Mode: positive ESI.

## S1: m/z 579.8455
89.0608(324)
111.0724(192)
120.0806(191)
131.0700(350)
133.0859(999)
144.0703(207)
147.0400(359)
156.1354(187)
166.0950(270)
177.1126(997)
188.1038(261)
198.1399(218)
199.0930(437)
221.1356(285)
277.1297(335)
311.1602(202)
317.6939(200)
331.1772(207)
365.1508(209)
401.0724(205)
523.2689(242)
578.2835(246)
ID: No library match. Formula: undetermined. Small ions: 120.0806 C8H10N+. Retention time: 164 s.

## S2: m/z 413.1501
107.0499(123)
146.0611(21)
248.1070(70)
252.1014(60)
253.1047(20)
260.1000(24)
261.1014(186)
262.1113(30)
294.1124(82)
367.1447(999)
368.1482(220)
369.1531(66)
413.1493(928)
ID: Fragments: 367.1447 C24H19N2O2+, 294.1124 C18H16NO3+, 261.1014 C17H13N2O+, 107.0499 C7H7O+. Ion C25H21N2O4+, likely [M+H]+ of C25H20N2O4; structure open. Estimated probability 0.80. Retention time: 165 s.

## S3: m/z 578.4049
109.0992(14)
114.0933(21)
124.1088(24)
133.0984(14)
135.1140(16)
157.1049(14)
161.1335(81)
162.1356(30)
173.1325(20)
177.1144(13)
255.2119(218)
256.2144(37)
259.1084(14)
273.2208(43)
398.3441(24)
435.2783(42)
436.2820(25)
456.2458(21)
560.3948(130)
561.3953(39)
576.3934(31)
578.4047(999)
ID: Tentatively CC1CCC2(NC1)OC1CC3C4CCC5CC(OC6OC(CO)C(O)C(O)C6O)CCC5(C)C4CCC3(C)C1C2C or a related isomer (C33H55NO7, [M+H]+). Likely class: Steroids and steroid derivatives. This scan alone may not settle the call. Estimated probability 0.56. Retention time: 166 s.
Ranked candidates for C33H55NO7 [M+H]+: CC1CCC2(NC1)OC1CC3C4CCC5CC(OC6OC(CO)C(O)C(O)C6O)CCC5(C)C4CCC3(C)C1C2C 56%; Capsicastrine, CC1CCC(C(C)C2C(O)CC3C4CC=C5CC(OC6OC(CO)C(O)C(O)C6O)CCC5(C)C4CCC32C)NC1 6%; none of these 38%

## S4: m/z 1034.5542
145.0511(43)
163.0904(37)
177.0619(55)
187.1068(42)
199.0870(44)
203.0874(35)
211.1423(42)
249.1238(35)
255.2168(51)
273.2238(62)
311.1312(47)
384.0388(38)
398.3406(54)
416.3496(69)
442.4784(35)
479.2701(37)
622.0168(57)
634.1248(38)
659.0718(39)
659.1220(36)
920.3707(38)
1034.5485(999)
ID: Composition C50H84NO21+; not identified further. This scan alone may not settle the call. Retention time: 167 s.

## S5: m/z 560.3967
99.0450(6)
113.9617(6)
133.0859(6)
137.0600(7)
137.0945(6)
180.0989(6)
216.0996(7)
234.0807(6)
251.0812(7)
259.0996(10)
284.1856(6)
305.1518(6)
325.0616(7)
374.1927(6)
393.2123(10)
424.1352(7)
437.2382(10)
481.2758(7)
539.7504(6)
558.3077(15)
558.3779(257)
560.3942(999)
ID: Tentative composition C33H54NO6+. This ion alone may not settle the call. Retention time: 169 s.

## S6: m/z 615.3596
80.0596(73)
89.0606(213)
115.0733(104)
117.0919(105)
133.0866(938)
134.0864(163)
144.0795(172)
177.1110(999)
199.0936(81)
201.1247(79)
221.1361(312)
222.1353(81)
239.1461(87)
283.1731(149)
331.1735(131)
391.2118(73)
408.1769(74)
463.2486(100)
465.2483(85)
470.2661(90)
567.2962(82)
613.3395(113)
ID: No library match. Formula: undetermined. Small ions: 133.0866 C6H13O3+, 117.0919 C6H13O2+, 89.0606 C4H9O2+. Retention time: 171 s.

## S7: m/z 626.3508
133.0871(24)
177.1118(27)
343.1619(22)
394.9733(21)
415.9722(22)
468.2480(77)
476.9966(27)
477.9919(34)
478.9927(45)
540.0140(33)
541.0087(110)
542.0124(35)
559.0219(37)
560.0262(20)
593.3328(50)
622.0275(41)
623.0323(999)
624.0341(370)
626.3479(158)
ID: Tentative composition C30H53NNaO11+. This ion alone may not settle the call. Much of the strong signal is not assigned to this ion. Retention time: 172 s.

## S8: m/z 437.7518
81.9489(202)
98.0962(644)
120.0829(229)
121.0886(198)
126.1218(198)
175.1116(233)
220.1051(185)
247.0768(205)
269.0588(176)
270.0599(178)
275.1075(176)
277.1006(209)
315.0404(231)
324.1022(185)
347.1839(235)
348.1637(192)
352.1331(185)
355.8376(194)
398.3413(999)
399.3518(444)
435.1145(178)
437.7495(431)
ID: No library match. Formula: undetermined. Small ions: 98.0962 C6H12N+. Retention time: 172 s.

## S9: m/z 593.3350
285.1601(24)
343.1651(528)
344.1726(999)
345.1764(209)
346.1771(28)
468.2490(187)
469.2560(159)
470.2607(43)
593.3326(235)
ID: Ion C33H45N4O6+, likely [M+H]+ of C33H44N4O6; structure open. Likely class: Tetrapyrroles and derivatives. Estimated probability 0.74. Retention time: 174 s.
Ranked candidates for C33H44N4O6 [M+H]+: CCC1=C(C)C(Cc2[nH]c(C=C3N=C(CC4NC(=O)C(C)C4CC)C(C)=C3CCC(=O)O)c(CCC(=O)O)c2C)NC1=O (in silico) 16%; none of these 84%

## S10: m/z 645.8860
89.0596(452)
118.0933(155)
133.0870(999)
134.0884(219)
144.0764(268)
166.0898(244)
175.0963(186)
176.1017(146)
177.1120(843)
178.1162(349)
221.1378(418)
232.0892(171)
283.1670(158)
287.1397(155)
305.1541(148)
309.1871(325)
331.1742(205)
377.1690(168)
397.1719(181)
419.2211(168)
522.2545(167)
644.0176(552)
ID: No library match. Formula: undetermined. Small ions: 144.0764 C5H10N3O2+, 89.0596 C4H9O2+. Retention time: 175 s.

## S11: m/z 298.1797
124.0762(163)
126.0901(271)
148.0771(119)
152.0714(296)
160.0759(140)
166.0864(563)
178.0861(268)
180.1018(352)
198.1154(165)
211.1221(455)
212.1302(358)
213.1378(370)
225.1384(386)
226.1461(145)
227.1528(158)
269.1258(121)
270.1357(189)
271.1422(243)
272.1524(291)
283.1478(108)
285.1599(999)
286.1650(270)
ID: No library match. Formula: undetermined. Small ions: 152.0714 C8H10NO2+, 124.0762 C7H10NO+. Retention time: 177 s.

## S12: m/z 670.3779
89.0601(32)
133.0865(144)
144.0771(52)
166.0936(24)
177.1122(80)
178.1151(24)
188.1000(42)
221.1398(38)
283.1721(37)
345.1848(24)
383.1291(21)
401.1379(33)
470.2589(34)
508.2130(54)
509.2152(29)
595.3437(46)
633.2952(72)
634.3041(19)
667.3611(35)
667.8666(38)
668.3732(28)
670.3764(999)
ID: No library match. Formula: undetermined. Losses from the precursor: C2H5NO2 to 595.3437. Small ions: 133.0865 C6H13O3+, 89.0601 C4H9O2+. Retention time: 177 s.

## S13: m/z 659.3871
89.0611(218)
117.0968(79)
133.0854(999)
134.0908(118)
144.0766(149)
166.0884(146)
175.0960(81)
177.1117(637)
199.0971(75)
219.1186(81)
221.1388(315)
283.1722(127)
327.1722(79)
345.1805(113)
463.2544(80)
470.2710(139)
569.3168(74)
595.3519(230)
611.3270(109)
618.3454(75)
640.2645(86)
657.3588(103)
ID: Tentative composition C32H51N8O7+. This spectrum alone may not be enough to confirm it. Estimated probability 0.53. Retention time: 178 s.
Ranked candidates for C32H50N8O7 [M+H]+: CC(C)CC(NC(=O)C(Cc1cnc[nH]1)NC(=O)C(N)C(C)C)C(=O)N1CCCC1C(=O)N1CCCC1C(=O)N1CCCC1C(=O)O 15%; none of these 85%

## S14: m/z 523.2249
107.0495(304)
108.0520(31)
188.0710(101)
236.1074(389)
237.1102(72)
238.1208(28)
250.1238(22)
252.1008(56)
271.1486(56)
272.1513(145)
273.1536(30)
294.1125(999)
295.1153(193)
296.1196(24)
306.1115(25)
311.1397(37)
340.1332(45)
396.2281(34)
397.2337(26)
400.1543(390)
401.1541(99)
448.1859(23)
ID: Main product ions: 401.1541 C29H21O2+, 400.1543 C25H22NO4+, 294.1125 C18H16NO3+, 236.1074 C16H14NO+, 188.0710 C11H10NO2+, 107.0495 C7H7O+. Tentative composition C32H31N2O5+. Estimated probability 0.69. Retention time: 179 s.

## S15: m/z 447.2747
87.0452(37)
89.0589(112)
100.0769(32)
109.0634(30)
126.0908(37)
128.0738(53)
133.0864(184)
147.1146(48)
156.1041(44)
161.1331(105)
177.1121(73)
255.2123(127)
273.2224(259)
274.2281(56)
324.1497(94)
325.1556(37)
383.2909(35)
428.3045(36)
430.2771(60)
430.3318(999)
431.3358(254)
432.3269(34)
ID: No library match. Formula: undetermined. Small ions: 161.1331 C12H17+, 133.0864 C6H13O3+, 89.0589 C4H9O2+. Retention time: 180 s.

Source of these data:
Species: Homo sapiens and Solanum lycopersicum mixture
MS platform: maXis
Serum percent: 0
Extract: 70/30 methanol/water, SPE Oasis HLB
Material: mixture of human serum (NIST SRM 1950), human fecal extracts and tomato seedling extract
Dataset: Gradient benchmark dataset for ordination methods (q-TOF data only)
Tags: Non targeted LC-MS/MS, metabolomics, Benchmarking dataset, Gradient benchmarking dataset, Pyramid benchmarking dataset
